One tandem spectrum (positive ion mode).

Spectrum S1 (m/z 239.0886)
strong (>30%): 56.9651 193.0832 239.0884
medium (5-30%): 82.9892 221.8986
Tentative composition C10H16NaO5+. Eluted at 5.3 min.

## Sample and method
Species: Homo sapiens
Mass spectrometer: Q Exactive
Sample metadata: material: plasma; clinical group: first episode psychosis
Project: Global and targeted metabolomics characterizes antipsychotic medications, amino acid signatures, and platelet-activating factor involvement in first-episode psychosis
